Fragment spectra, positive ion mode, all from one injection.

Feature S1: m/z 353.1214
103.0755 = 11% "C5H11O2+"
123.0807 = 8% "C8H11O+"
125.0962 = 9% "C8H13O+"
151.0757 = 19% "C9H11O2+"
185.1176 = 11% "C10H17O3+ (loss of C5H5NaO5)"
207.1384 = 28% "C13H19O2+ (loss of C2H3NaO6)"
227.1282 = 14% "C12H19O4+ (loss of C3H3NaO4)"
249.1100 = 100% "C12H18NaO4+ (loss of C3H4O4)"
309.1308 = 19% "C14H22NaO6+ (loss of CO2)"
353.1205 = 16% "C15H22NaO8+ precursor"
Annotation?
Tentative composition C15H22NaO8+. Estimated probability 0.59. Observed at 5.7 min.

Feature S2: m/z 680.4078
87.0443 = 13% "C4H7O2+"
89.0599 = 79% "C4H9O2+"
100.1123 = 6%
117.0549 = 100% "C5H9O3+"
133.0862 = 58% "C6H13O3+"
177.1114 = 18% "C8H17O4+"
209.1654 = 11%
210.1495 = 13% "C12H20NO2+"
210.1683 = 6%
662.5065 = 11%
Identity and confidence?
Tentatively COC(=O)COCCOCCOCCOCCOCCOCCOCCOCCOCCOCCOCCOCCOCCO (C29H58O16, [M+NH4]+). Class: Carboxylic acids and derivatives. Estimated probability 0.67. Observed at 5.4 min.
Candidates for C29H58O16 [M+NH4]+, with the chance of each: COC(=O)COCCOCCOCCOCCOCCOCCOCCOCCOCCOCCOCCOCCOCCO (67%); O=C(O)CCOCCOCCOCCOCCOCCOCCOCCOCCOCCOCCOCCOCCOCCO (3%); none of these (30%)

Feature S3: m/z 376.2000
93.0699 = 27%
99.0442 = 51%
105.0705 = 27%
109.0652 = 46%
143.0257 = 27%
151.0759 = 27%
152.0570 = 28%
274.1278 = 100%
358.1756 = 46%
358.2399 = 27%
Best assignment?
Fragments with one fitting formula: 151.0759 C9H11O2+, 109.0652 C7H9O+, 105.0705 C8H9+, 99.0442 C5H7O2+, 93.0699 C7H9+. No formula scored well. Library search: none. Observed at 5.8 min.

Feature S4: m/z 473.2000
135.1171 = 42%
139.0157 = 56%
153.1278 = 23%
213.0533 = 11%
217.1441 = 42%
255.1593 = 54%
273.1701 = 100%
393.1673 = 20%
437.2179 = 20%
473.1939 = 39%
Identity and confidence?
Fragments with one fitting formula: 153.1278 C10H17O+, 135.1171 C10H15+. Tentative formulas, best first: C20H34NaO11+ (score 0.24, explains 80%). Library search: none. Observed at 5.4 min.

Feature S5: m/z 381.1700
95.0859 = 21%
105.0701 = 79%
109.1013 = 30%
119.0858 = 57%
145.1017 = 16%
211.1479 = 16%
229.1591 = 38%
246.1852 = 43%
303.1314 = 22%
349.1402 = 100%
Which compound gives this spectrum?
Fragments with one fitting formula: 145.1017 C11H13+, 119.0858 C9H11+, 109.1013 C8H13+, 105.0701 C8H9+, 95.0859 C7H11+. No formula scored well. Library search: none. Observed at 5.3 min.

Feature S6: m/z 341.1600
97.0651 = 9% "C6H9O+"
107.0855 = 7% "C8H11+"
109.0652 = 9% "C7H9O+"
123.0806 = 12% "C8H11O+"
129.0913 = 45% "C7H13O2+"
130.0947 = 32%
133.1019 = 7% "C10H13+"
207.1022 = 7% "C12H15O3+ (loss of C5H10O4)"
309.1327 = 12% "C16H21O6+ (loss of CH4O)"
341.1584 = 100% "C17H25O7+ precursor"
Identity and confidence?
Tentative composition C17H25O7+. Estimated probability 0.60. Observed at 5.8 min.

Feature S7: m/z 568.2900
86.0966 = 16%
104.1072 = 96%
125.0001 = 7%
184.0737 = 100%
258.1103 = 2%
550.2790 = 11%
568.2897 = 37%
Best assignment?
Mass differences fit H2O to 550.2790. Fragments with one fitting formula: 104.1072 C5H14NO+, 86.0966 C5H12N+. Often a marker: 104.1072 (choline); isomers are possible. Tentative formulas, best first: C25H47NO11P+ (score 0.39, explains 100%). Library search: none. Observed at 5.7 min.

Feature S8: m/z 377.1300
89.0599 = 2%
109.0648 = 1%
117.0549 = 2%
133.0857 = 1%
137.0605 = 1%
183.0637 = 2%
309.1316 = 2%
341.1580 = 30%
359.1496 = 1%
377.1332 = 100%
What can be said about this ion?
Fragments with one fitting formula: 117.0549 C5H9O3+, 89.0599 C4H9O2+. No formula scored well. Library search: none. Observed at 5.6 min.

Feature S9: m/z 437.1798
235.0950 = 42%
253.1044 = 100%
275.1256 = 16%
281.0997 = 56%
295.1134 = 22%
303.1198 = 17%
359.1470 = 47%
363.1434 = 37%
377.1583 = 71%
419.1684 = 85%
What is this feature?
Mass differences fit H2O to 419.1684, C2H4O2 to 377.1583. Tentative formulas, best first: C20H30NaO9+ (score 0.28, explains 81%); C21H26N4NaO5+ (score 0.16, explains 89%). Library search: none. Observed at 5.4 min.

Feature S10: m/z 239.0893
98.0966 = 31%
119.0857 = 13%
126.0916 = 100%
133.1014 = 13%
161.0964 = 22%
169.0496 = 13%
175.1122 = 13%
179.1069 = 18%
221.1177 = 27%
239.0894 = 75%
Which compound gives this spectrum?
Composition C10H16NaO5+; not identified further. This ion alone may not settle the call. Much of the strong signal is not assigned to this ion. Observed at 5.3 min.

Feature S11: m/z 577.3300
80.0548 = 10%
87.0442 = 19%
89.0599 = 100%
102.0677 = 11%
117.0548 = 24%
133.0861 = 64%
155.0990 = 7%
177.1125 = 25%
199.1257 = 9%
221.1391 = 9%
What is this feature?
Fragments with one fitting formula: 133.0861 C6H13O3+, 117.0548 C5H9O3+, 89.0599 C4H9O2+, 87.0442 C4H7O2+. Often a marker: 133.0861 (polyethylene glycol unit), 89.0599 (polyethylene glycol unit); isomers are possible. No formula scored well. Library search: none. Observed at 5.8 min.

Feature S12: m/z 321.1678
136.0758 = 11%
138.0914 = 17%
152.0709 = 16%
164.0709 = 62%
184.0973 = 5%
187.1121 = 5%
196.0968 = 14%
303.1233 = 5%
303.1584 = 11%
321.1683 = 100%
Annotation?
Tentative composition C16H26NaO5+. This ion alone may not settle the call. Observed at 5.5 min.

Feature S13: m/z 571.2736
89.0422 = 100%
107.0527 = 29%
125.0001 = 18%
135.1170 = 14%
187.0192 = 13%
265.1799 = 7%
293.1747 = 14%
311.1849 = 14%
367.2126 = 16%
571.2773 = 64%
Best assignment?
Fragments with one fitting formula: 135.1170 C10H15+. No formula scored well. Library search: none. Observed at 5.7 min.

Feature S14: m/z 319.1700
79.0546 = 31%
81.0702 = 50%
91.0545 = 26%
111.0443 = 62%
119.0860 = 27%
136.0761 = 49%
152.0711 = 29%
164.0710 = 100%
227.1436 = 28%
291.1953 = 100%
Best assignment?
Fragments with one fitting formula: 119.0860 C9H11+, 111.0443 C6H7O2+, 91.0545 C7H7+, 81.0702 C6H9+, 79.0546 C6H7+. Often a marker: 91.0545 (benzyl or tropylium); isomers are possible. No formula scored well. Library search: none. Observed at 5.6 min.

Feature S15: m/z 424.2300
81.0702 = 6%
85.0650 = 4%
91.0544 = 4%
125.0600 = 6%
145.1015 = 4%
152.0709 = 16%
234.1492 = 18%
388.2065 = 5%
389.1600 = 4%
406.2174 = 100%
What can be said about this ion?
Fragments with one fitting formula: 152.0709 C8H10NO2+, 125.0600 C7H9O2+, 81.0702 C6H9+. No formula scored well. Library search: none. Observed at 5.7 min.

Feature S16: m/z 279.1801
85.0650 = 4%
87.0442 = 20% "C4H7O2+ (loss of C9H20O4)"
95.0496 = 2%
109.1011 = 2%
125.0597 = 3%
145.0862 = 100% "C7H13O3+ (loss of C6H14O3)"
173.0969 = 2%
177.0915 = 2%
219.1383 = 9%
261.1487 = 2%
Which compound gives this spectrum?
Likely formula C13H26O6 ([M+H]+, ion C13H27O6+). Estimated probability 0.86. Observed at 5.8 min.

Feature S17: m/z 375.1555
107.0856 = 1%
109.0648 = 2%
122.0967 = 2%
134.0600 = 1%
135.0807 = 2%
152.0709 = 40% "C8H10NO2+"
166.0863 = 3%
194.0815 = 100% "C10H12NO3+ (loss of C9H11NO3)"
357.1704 = 2%
375.1606 = 18%
Best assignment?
Likely formula C19H22N2O6 ([M+H]+, ion C19H23N2O6+). Estimated probability 0.81. Observed at 5.4 min.
Candidates for C19H22N2O6 [M+H]+, with the chance of each: Cc1c(C=O)[nH]c(Cc2[nH]c(C=O)c(C)c2CCC(=O)O)c1CCC(=O)O (46%); Cc1c(Cc2[nH]c(C=O)c(CCC(=O)O)c2C)[nH]c(C=O)c1CCC(=O)O (in silico) (3%); none of these (51%)

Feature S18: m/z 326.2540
99.0807 = 4% "C6H11O+"
115.0755 = 4% "C6H11O2+"
117.0912 = 100% "C6H13O2+"
131.0706 = 6% "C6H11O3+ (loss of C9H25NO3)"
175.1333 = 26% "C9H19O3+ (loss of C6H17NO3)"
193.1439 = 7% "C9H21O4+ (loss of C6H15NO2)"
233.1752 = 6% "C12H25O4+ (loss of C3H11NO2)"
251.1851 = 4%
308.1486 = 4%
309.2270 = 38% "C15H33O6+ (loss of NH3)"
Annotation?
[M+NH4]+ of C15H32O6; a weak lead is PPG (5), CC(O)COC(C)COC(C)COC(C)COC(C)CO or something close to it. Estimated probability 0.57. Observed at 5.4 min.
Candidates for C15H32O6 [M+NH4]+, with the chance of each: PPG (5), CC(O)COC(C)COC(C)COC(C)COC(C)CO (33%); OCCCOCCCOCCCOCCCOCCCO (22%); CC(O)COCC(C)OCC(C)OCC(C)OCC(C)O (in silico) (6%); CC(O)COC(C)COCC(C)OCC(C)OCC(C)O (4%); CC(O)COCC(C)OC(C)COCC(C)OC(C)CO (3%); none of these (32%)

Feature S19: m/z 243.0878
123.0806 = 3%
151.0755 = 3%
165.0916 = 2%
172.0872 = 17% "C10H10N3+ (loss of C2HNO2)"
183.1017 = 3%
193.0863 = 2%
198.0666 = 2% "C11H8N3O+ (loss of CH3NO)"
200.0820 = 3% "C11H10N3O+ (loss of HNCO)"
216.0773 = 16% "C11H10N3O2+ (loss of HCN)"
243.0880 = 100% "C12H11N4O2+ precursor"
Best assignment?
[M+H]+ of C12H10N4O2; probably lumichrome, Cc1cc2nc3[nH]c(=O)[nH]c(=O)c3nc2cc1C or a near isomer. Estimated probability 0.88. Observed at 5.3 min.
Candidates for C12H10N4O2 [M+H]+, with the chance of each: lumichrome, Cc1cc2nc3[nH]c(=O)[nH]c(=O)c3nc2cc1C (37%); 8,9-dimethyl-1H-pyrimido[5,4-c]cinnoline-2,4-dione, Cc1cc2nnc3c(=O)[nH]c(=O)[nH]c3c2cc1C (7%); none of these (56%)

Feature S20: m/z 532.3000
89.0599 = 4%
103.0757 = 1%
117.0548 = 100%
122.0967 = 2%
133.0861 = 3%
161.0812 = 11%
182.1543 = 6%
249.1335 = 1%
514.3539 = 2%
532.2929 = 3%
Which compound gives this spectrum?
Fragments with one fitting formula: 161.0812 C7H13O4+, 117.0548 C5H9O3+. No formula scored well. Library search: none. Observed at 5.6 min.

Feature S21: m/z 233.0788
95.0858 = 5% "C7H11+ (loss of C4H3NaO4)"
105.0701 = 9% "C8H9+ (loss of C3H5NaO4)"
119.0860 = 6% "C9H11+ (loss of C2H3NaO4)"
123.0806 = 28% "C8H11O+ (loss of C3H3NaO3)"
131.0862 = 5% "C10H11+ (loss of CH3NaO4)"
145.1014 = 8%
151.0757 = 58% "C9H11O2+ (loss of C2H3NaO2)"
173.0968 = 8%
183.1021 = 9%
233.0790 = 100% "C11H14NaO4+ precursor"
Identity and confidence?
Tentative composition C11H14NaO4+. Estimated probability 0.50. Observed at 5.7 min.

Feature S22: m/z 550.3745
87.0443 = 2%
97.0651 = 2%
105.0700 = 2%
122.0964 = 5% "C8H12N+"
140.1072 = 64% "C8H14NO+"
243.1241 = 3%
258.1545 = 2%
514.3543 = 2%
532.3717 = 13%
550.3765 = 100% "C31H52NO7+ precursor"
Identity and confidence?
Likely formula C31H51NO7 ([M+H]+, ion C31H52NO7+). Estimated probability 0.78. Observed at 5.5 min.

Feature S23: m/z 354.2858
80.0548 = 8%
87.0442 = 12% "C4H7O2+"
89.0600 = 49% "C4H9O2+"
117.0548 = 60% "C5H9O3+"
117.0912 = 100% "C6H13O2+"
133.0862 = 25% "C6H13O3+"
175.1333 = 38% "C9H19O3+ (loss of C8H21NO3)"
193.1434 = 10% "C9H21O4+ (loss of C8H19NO2)"
233.1759 = 10%
309.2273 = 60% "C15H33O6+ (loss of C2H7N)"
Annotation?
Tentative composition C17H40NO6+. Estimated probability 0.59. Observed at 5.5 min.

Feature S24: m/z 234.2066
118.0863 = 2% "C5H12NO2+ (loss of C7H16O)"
122.0814 = 7% "C4H12NO3+ (loss of C8H16)"
129.0698 = 3%
132.0809 = 2%
157.0865 = 2%
174.0919 = 8%
186.1856 = 42% "C11H24NO+ (loss of CH4O2)"
216.1028 = 2%
217.1074 = 3%
234.2065 = 100% "C12H28NO3+ precursor"
What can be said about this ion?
Likely formula C12H27NO3 ([M+H]+, ion C12H28NO3+). This scan alone may not settle the call. Estimated probability 0.74. Observed at 5.8 min.
Candidates for C12H27NO3 [M+H]+, with the chance of each: N,N-bis(2-hydroxyethyl)octan-1-amine oxide, CCCCCCCC[N+]([O-])(CCO)CCO (48%); CCCCC(CC)C[N+]([O-])(CCO)CCO (in silico) (3%); none of these (49%)

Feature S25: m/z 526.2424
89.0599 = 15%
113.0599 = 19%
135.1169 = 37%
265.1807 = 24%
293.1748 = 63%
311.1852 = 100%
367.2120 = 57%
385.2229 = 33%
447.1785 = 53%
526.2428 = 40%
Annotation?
Mass differences fit C2H8NO4P to 385.2229. Fragments with one fitting formula: 135.1169 C10H15+, 113.0599 C6H9O2+, 89.0599 C4H9O2+. Tentative formulas, best first: C27H37NNaO8+ (score 0.29, explains 98%); C21H40N3O10S+ (score 0.15, explains 93%). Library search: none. Observed at 5.7 min.

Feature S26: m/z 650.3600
87.0443 = 14% "C4H7O2+"
89.0600 = 11% "C4H9O2+"
103.0392 = 56% "C4H7O3+"
103.0754 = 5% "C5H11O2+"
117.0548 = 100% "C5H9O3+ from *CCOCC(=O)OC"
131.0706 = 3%
133.0861 = 9% "C6H13O3+"
147.0650 = 4% "C6H11O4+"
161.0811 = 12% "C7H13O4+ from *CCOCCOCC(=O)OC"
650.3613 = 3% "C27H56NO16+ precursor"
What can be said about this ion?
[M+NH4]+ of C27H52O16, probably COC(=O)COCCOCCOCCOCCOCCOCCOCCOCCOCCOCCOCCOCC(=O)O. Class: Carboxylic acids and derivatives. Estimated probability 0.71. Observed at 5.4 min.
Candidates for C27H52O16 [M+NH4]+, with the chance of each: COC(=O)COCCOCCOCCOCCOCCOCCOCCOCCOCCOCCOCCOCC(=O)O (71%); none of these (29%)

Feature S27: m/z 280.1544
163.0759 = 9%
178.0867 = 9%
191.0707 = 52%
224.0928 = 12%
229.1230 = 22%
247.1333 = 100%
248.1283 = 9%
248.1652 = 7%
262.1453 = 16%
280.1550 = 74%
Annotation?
Tentative composition C15H22NO4+. Observed at 5.5 min.

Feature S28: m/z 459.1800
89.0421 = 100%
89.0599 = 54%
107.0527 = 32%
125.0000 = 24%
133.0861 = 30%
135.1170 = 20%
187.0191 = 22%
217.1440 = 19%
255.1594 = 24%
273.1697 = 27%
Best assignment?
Fragments with one fitting formula: 135.1170 C10H15+, 133.0861 C6H13O3+, 89.0599 C4H9O2+. Often a marker: 133.0861 (polyethylene glycol unit), 89.0599 (polyethylene glycol unit); isomers are possible. No formula scored well. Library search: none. Observed at 5.4 min.

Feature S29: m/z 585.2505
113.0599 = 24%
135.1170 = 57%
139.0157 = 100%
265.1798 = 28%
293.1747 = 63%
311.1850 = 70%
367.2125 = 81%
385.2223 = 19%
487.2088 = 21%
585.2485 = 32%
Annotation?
Fragments with one fitting formula: 135.1170 C10H15+, 113.0599 C6H9O2+. No formula scored well. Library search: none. Observed at 5.7 min.

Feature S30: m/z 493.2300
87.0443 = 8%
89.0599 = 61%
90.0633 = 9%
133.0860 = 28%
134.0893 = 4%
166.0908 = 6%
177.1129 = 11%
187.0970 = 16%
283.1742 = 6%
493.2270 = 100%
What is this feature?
Fragments with one fitting formula: 133.0860 C6H13O3+, 89.0599 C4H9O2+, 87.0443 C4H7O2+. Often a marker: 133.0860 (polyethylene glycol unit), 89.0599 (polyethylene glycol unit); isomers are possible. No formula scored well. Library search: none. Observed at 5.5 min.

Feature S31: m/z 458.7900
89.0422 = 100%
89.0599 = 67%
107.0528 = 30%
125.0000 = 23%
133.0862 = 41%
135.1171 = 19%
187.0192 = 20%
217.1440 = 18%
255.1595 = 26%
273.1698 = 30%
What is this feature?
Fragments with one fitting formula: 135.1171 C10H15+, 133.0862 C6H13O3+, 89.0599 C4H9O2+. Often a marker: 133.0862 (polyethylene glycol unit), 89.0599 (polyethylene glycol unit); isomers are possible. No formula scored well. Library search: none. Observed at 5.4 min.

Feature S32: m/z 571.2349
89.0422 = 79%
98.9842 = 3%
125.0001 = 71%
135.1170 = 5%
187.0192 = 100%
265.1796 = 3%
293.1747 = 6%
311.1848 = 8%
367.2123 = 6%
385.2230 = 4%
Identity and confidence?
Fragments with one fitting formula: 135.1170 C10H15+. Tentative formulas, best first: C26H40ClN4O6S+ (score 0.10, explains 98%). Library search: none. Observed at 5.5 min.

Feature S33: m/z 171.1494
83.0858 = 19% "C6H11+ (loss of C3H8N2O)"
89.0711 = 75% "C3H9N2O+ (loss of C6H10)"
93.0701 = 6% "C7H9+ (loss of C2H10N2O)"
98.1046 = 6%
107.0858 = 4% "C8H11+ (loss of CH8N2O)"
108.0890 = 6%
111.0806 = 6% "C7H11O+ (loss of C2H8N2)"
125.0963 = 5% "C8H13O+ (loss of CH6N2)"
126.0998 = 7%
171.1495 = 100% "C9H19N2O+ precursor"
Annotation?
Likely formula C9H18N2O ([M+H]+, ion C9H19N2O+). Estimated probability 0.87. Observed at 5.5 min.
Candidates for C9H18N2O [M+H]+, with the chance of each: 3-Cyclohexyl-1,1-dimethylurea, CN(C)C(=O)NC1CCCCC1 (24%); 1-Cyclohexyl-3-ethylurea, CCNC(=O)NC1CCCCC1 (5%); none of these (71%)

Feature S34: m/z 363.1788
93.0701 = 4% "C7H9+"
95.0493 = 4% "C6H7O+"
95.0857 = 4% "C7H11+"
109.0650 = 4% "C7H9O+"
119.0859 = 4% "C9H11+"
271.1311 = 12%
303.1590 = 4% "C18H23O4+ (loss of C2H4O2)"
331.1531 = 29%
345.1719 = 5%
363.1792 = 100% "C20H27O6+ precursor"
What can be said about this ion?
Composition C20H27O6+; not identified further. This scan alone may not settle the call. Estimated probability 0.92. Observed at 5.7 min.

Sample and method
Sample origin: Pseudo-nitzschia delicatissima
Mass spectrometer: Q-Exactive
Material: culture dissolved organic matter
Extract: unfiltered
Title: Pseudonitzschia Metabolomes
